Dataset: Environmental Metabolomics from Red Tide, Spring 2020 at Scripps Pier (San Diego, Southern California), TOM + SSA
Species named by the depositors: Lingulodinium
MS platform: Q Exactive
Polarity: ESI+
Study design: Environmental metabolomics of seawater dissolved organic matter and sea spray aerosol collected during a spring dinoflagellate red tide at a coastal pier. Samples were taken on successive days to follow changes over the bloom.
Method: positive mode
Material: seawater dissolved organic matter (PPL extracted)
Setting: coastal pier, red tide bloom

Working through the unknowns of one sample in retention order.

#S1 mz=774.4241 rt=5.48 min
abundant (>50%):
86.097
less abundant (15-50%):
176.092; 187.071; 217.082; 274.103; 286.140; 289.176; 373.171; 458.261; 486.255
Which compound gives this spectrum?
By mass alone: 86.097 C5H12N+. Commonly read as 86.097 (leucine or isoleucine immonium), though other structures fit.

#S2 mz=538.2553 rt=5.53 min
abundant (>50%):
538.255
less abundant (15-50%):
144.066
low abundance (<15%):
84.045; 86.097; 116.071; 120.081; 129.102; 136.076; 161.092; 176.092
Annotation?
By mass alone: 161.092 C6H13N2O3+, 144.066 C6H10NO3+, 136.076 C8H10NO+, 129.102 C6H13N2O+, 116.071 C5H10NO2+, 86.097 C5H12N+, 84.045 C4H6NO+. Commonly read as 136.076 (tyrosine immonium), 86.097 (leucine or isoleucine immonium), 84.045 (glutamate or glutamine fragment), though other structures fit.

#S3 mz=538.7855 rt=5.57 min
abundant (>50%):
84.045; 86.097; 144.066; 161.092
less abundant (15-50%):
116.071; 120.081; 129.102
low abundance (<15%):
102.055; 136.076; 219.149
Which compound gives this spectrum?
By mass alone: 161.092 C6H13N2O3+, 144.066 C6H10NO3+, 136.076 C8H10NO+, 129.102 C6H13N2O+, 116.071 C5H10NO2+, 102.055 C4H8NO2+, 86.097 C5H12N+, 84.045 C4H6NO+. Commonly read as 86.097 (leucine or isoleucine immonium), 84.045 (glutamate or glutamine fragment), though other structures fit.

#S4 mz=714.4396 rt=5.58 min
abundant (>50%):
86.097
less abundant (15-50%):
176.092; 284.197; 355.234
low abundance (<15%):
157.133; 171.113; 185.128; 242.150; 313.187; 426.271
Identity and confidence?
By mass alone: 171.113 C8H15N2O2+, 157.133 C8H17N2O+, 86.097 C5H12N+. Commonly read as 86.097 (leucine or isoleucine immonium), though other structures fit.

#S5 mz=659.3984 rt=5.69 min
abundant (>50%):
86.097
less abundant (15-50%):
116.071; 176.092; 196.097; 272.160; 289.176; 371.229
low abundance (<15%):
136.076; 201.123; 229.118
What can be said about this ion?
By mass alone: 136.076 C8H10NO+, 116.071 C5H10NO2+, 86.097 C5H12N+. Commonly read as 86.097 (leucine or isoleucine immonium), though other structures fit.

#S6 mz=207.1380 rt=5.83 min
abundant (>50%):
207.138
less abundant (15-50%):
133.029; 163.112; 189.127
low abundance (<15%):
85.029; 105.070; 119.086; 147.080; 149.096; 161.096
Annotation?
Ion formula C13H19O2+; adduct and structure open. Estimated probability 1.00.
Peaks:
  85.029 C4H5O2+ loss of C9H14
  105.070 C8H9+ loss of C5H10O2
  119.086 C9H11+ loss of C4H8O2
  147.080 C10H11O+ loss of C3H8O
  149.096 C10H13O+ loss of C3H6O
  161.096 C11H13O+ loss of C2H6O
  163.112 C11H15O+ loss of C2H4O
  189.127 C13H17O+ loss of H2O
  207.138 precursor

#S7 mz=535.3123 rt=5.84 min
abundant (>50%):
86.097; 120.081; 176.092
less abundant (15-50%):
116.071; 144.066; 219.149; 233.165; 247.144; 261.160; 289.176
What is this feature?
Ranked ion formulas (unconfirmed): C27H43N4O7+ 0.28. By mass alone: 144.066 C6H10NO3+, 116.071 C5H10NO2+, 86.097 C5H12N+. Commonly read as 86.097 (leucine or isoleucine immonium), though other structures fit.

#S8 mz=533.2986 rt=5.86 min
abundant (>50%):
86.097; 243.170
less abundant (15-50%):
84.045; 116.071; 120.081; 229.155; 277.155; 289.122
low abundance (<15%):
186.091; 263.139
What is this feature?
By mass alone: 116.071 C5H10NO2+, 86.097 C5H12N+, 84.045 C4H6NO+. Commonly read as 86.097 (leucine or isoleucine immonium), 84.045 (glutamate or glutamine fragment), though other structures fit.

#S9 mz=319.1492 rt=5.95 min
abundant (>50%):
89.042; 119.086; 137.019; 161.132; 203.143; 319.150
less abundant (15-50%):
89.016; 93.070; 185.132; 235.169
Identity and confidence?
By mass alone: 161.132 C12H17+, 119.086 C9H11+, 93.070 C7H9+.

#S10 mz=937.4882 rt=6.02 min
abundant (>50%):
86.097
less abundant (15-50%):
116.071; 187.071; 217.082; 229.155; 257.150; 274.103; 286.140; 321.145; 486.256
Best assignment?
By mass alone: 116.071 C5H10NO2+, 86.097 C5H12N+. Commonly read as 86.097 (leucine or isoleucine immonium), though other structures fit.

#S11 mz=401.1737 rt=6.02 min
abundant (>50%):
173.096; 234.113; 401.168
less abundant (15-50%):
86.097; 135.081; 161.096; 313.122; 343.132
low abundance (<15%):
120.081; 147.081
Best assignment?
Ranked ion formulas (unconfirmed): C18H29N2O6S+ 0.56; C21H26ClN4O2+ 0.43. The first would be C18H28N2O6S as [M+H]+. Assuming C18H29N2O6S+: assigned ions: 343.132 C15H23N2O5S+, 313.122 C14H21N2O4S+, 234.113 C13H16NO3+, 173.096 C12H13O+, 161.096 C11H13O+, 147.081 C10H11O+, 135.081 C9H11O+, 86.097 C5H12N+.

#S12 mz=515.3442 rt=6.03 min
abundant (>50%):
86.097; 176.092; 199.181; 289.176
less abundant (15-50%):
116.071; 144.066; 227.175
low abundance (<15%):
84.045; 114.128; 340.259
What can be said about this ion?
Likely formula C25H46N4O7 ([M+H]+, ion C25H47N4O7+). Estimated probability 0.82.
Peaks:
  84.045 C4H6NO+
  86.097 C5H12N+
  114.128 C7H16N+
  116.071 C5H10NO2+
  144.066 C6H10NO3+
  176.092 C7H14NO4+
  199.181 C11H23N2O+
  227.175 C12H23N2O2+
  289.176 C13H25N2O5+
  340.259 C18H34N3O3+ loss of C7H13NO4

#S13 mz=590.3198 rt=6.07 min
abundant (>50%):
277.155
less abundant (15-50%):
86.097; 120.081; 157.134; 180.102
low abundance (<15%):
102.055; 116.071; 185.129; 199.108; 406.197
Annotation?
Ranked ion formulas (unconfirmed): C32H45N3NaO6+ 0.12. By mass alone: 157.134 C8H17N2O+, 116.071 C5H10NO2+, 102.055 C4H8NO2+, 86.097 C5H12N+. Commonly read as 86.097 (leucine or isoleucine immonium), though other structures fit.

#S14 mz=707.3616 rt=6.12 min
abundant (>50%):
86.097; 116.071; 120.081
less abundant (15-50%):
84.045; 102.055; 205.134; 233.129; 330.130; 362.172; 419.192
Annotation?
By mass alone: 116.071 C5H10NO2+, 102.055 C4H8NO2+, 86.097 C5H12N+. Commonly read as 86.097 (leucine or isoleucine immonium), though other structures fit.

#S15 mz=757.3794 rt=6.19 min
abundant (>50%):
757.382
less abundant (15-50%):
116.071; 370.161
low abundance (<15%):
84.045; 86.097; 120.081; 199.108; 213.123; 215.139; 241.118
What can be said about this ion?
By mass alone: 116.071 C5H10NO2+, 86.097 C5H12N+, 84.045 C4H6NO+. Commonly read as 86.097 (leucine or isoleucine immonium), 84.045 (glutamate or glutamine fragment), though other structures fit.

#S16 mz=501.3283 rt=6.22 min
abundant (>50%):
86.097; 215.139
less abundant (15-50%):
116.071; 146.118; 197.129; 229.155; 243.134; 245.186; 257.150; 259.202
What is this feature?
Likely formula C24H44N4O7 ([M+H]+, ion C24H45N4O7+). Estimated probability 0.82.
Peaks:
  86.097 C5H12N+
  116.071 C5H10NO2+
  146.118 C7H16NO2+
  197.129 C10H17N2O2+
  215.139 C10H19N2O3+
  229.155 C11H21N2O3+
  243.134 C11H19N2O4+
  245.186 C12H25N2O3+
  257.150 C12H21N2O4+
  259.202 C13H27N2O3+

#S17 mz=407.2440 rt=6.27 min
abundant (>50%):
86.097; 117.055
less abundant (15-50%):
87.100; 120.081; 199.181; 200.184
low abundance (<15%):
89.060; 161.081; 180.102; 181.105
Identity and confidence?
By mass alone: 161.081 C7H13O4+, 117.055 C5H9O3+, 89.060 C4H9O2+, 86.097 C5H12N+. Commonly read as 86.097 (leucine or isoleucine immonium), though other structures fit.

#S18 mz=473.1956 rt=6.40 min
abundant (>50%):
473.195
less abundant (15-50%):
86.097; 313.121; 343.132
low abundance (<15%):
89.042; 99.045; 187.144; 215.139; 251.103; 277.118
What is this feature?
Ranked ion formulas (unconfirmed): C21H33N2O8S+ 0.17. By mass alone: 99.045 C5H7O2+, 86.097 C5H12N+. Commonly read as 86.097 (leucine or isoleucine immonium), though other structures fit.

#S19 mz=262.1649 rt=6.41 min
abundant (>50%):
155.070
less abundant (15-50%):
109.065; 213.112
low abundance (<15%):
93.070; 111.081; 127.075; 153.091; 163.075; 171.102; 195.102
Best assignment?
Likely formula C12H20O5 ([M+NH4]+, ion C12H24NO5+). Much of the strong signal is not assigned to this ion.

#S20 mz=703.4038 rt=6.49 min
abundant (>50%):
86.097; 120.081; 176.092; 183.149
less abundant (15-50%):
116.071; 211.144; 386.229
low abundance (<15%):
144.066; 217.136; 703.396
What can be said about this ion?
By mass alone: 144.066 C6H10NO3+, 116.071 C5H10NO2+, 86.097 C5H12N+. Commonly read as 86.097 (leucine or isoleucine immonium), though other structures fit.

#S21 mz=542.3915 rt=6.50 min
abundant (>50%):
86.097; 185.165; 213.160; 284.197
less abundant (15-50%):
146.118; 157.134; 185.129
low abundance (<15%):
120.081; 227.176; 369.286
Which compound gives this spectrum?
Likely formula C27H51N5O6 ([M+H]+, ion C27H52N5O6+). Estimated probability 0.78.
Peaks:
  86.097 C5H12N+
  146.118 C7H16NO2+
  157.134 C8H17N2O+
  185.129 C9H17N2O2+
  185.165 C10H21N2O+
  213.160 C11H21N2O2+
  227.176 C12H23N2O2+
  284.197 C14H26N3O3+
  369.286 C19H37N4O3+ loss of C8H15NO3

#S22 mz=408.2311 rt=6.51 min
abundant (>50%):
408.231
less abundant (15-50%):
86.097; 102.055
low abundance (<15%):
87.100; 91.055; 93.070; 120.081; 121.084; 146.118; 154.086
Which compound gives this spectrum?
Ranked ion formulas (unconfirmed): C21H34N3O3S+ 0.44. By mass alone: 154.086 C8H12NO2+, 146.118 C7H16NO2+, 102.055 C4H8NO2+, 93.070 C7H9+, 91.055 C7H7+, 86.097 C5H12N+. Commonly read as 91.055 (benzyl or tropylium), 86.097 (leucine or isoleucine immonium), though other structures fit.

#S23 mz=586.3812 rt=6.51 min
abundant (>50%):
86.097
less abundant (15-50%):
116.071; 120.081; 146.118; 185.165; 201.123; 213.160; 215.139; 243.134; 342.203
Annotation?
Likely formula C28H51N5O8 ([M+H]+, ion C28H52N5O8+). A better scan would help confirm this. Estimated probability 0.90.
Peaks:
  86.097 C5H12N+
  116.071 C5H10NO2+
  146.118 C7H16NO2+
  185.165 C10H21N2O+
  201.123 C9H17N2O3+
  213.160 C11H21N2O2+
  215.139 C10H19N2O3+
  243.134 C11H19N2O4+
  342.203 C16H28N3O5+

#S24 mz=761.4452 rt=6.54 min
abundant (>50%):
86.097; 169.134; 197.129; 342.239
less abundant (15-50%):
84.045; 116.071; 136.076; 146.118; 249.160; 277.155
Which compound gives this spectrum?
By mass alone: 169.134 C9H17N2O+, 146.118 C7H16NO2+, 136.076 C8H10NO+, 116.071 C5H10NO2+, 86.097 C5H12N+, 84.045 C4H6NO+. Commonly read as 136.076 (tyrosine immonium), 86.097 (leucine or isoleucine immonium), 84.045 (glutamate or glutamine fragment), though other structures fit.

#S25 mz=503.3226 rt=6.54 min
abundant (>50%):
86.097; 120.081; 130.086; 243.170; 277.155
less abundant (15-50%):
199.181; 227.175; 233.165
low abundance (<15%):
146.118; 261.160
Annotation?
Ranked ion formulas (unconfirmed): C27H43N4O5+ 0.29. By mass alone: 146.118 C7H16NO2+, 130.086 C6H12NO2+, 86.097 C5H12N+. Commonly read as 86.097 (leucine or isoleucine immonium), though other structures fit.

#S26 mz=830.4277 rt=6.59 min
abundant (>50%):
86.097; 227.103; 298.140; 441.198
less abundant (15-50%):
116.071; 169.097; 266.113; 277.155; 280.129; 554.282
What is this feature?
By mass alone: 169.097 C8H13N2O2+, 116.071 C5H10NO2+, 86.097 C5H12N+. Commonly read as 86.097 (leucine or isoleucine immonium), though other structures fit.

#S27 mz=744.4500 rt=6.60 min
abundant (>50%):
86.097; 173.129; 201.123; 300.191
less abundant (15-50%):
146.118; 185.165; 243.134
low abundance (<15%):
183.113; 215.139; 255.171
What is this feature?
Ranked ion formulas (unconfirmed): C34H62N7O11+ 0.16. By mass alone: 173.129 C8H17N2O2+, 146.118 C7H16NO2+, 86.097 C5H12N+. Commonly read as 86.097 (leucine or isoleucine immonium), though other structures fit.

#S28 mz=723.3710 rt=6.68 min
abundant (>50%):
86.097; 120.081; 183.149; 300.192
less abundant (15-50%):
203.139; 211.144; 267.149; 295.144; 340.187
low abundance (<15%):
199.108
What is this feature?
Likely formula C37H50N6O9 ([M+H]+, ion C37H51N6O9+). Estimated probability 0.75.
Ranked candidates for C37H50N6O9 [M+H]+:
  38% CC(C)CC(NC(=O)C1CCCN1C(=O)C(Cc1ccccc1)NC(=O)C(C)N)C(=O)NC(CCC(=O)O)C(=O)NC(Cc1ccccc1)C(=O)O
  5% CC(C)CC(NC(=O)C(C)NC(=O)C1CCCN1C(=O)C(Cc1ccccc1)NC(=O)C(CCC(=O)O)NC(=O)C(N)Cc1ccccc1)C(=O)O (in silico)
  57% other
Peaks:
  86.097 C5H12N+
  183.149 C10H19N2O+
  199.108 C9H15N2O3+
  203.139 C9H19N2O3+
  211.144 C11H19N2O2+
  267.149 C17H19N2O+
  295.144 C18H19N2O2+
  300.192 C14H26N3O4+
  340.187 C16H26N3O5+

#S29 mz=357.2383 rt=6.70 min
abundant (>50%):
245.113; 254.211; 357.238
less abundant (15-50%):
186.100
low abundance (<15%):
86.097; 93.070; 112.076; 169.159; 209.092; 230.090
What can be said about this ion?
Best ion formula, uncertain: C18H33N2O5+. The call may need more than this one scan. Estimated probability 0.73.
Peaks:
  86.097 C5H12N+
  112.076 C6H10NO+
  230.090 C9H14N2O5+•
  245.113 C10H17N2O5+ loss of C8H16
  254.211 C15H28NO2+ loss of C3H5NO3
  357.238 precursor

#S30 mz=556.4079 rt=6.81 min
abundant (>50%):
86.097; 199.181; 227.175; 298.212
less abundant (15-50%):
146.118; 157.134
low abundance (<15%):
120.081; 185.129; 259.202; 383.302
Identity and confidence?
By mass alone: 157.134 C8H17N2O+, 146.118 C7H16NO2+, 86.097 C5H12N+. Commonly read as 86.097 (leucine or isoleucine immonium), though other structures fit.

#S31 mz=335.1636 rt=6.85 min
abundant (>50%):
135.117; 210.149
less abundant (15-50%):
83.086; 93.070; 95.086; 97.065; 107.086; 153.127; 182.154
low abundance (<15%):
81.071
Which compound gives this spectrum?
Tentatively CCCCCCCC=CC(=O)NCC(=O)NCCS(=O)(=O)O (C14H26N2O5S, [M+H]+). A better scan would help confirm this. Estimated probability 0.66.
Ranked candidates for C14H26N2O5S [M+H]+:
  66% CCCCCCCC=CC(=O)NCC(=O)NCCS(=O)(=O)O
  34% other
Peaks:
  81.071 C6H9+
  83.086 C6H11+
  93.070 C7H9+
  95.086 C7H11+
  97.065 C6H9O+
  107.086 C8H11+
  135.117 C10H15+
  153.127 C10H17O+ loss of C4H10N2O4S
  182.154 C11H20NO+ loss of C3H7NO4S
  210.149 C12H20NO2+ loss of C2H7NO3S

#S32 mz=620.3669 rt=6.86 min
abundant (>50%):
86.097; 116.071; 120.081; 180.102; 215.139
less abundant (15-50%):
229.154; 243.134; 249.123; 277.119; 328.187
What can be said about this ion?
Likely formula C31H49N5O8 ([M+H]+, ion C31H50N5O8+). A better scan would help confirm this. Estimated probability 0.75.
Peaks:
  86.097 C5H12N+
  116.071 C5H10NO2+
  180.102 C10H14NO2+
  215.139 C10H19N2O3+
  229.154 C11H21N2O3+
  243.134 C11H19N2O4+
  249.123 C13H17N2O3+
  277.119 C14H17N2O4+
  328.187 C15H26N3O5+

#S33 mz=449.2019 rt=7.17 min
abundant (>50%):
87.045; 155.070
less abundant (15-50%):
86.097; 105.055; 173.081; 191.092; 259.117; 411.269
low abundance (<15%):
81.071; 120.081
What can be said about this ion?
By mass alone: 173.081 C8H13O4+, 155.070 C8H11O3+, 105.055 C4H9O3+, 87.045 C4H7O2+, 86.097 C5H12N+. Commonly read as 86.097 (leucine or isoleucine immonium), though other structures fit.

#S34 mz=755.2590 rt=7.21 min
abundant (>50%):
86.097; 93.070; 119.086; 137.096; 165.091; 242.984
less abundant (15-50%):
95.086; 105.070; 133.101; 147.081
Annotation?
By mass alone: 137.096 C9H13O+, 133.101 C10H13+, 119.086 C9H11+, 105.070 C8H9+, 95.086 C7H11+, 93.070 C7H9+, 86.097 C5H12N+. Commonly read as 86.097 (leucine or isoleucine immonium), though other structures fit.
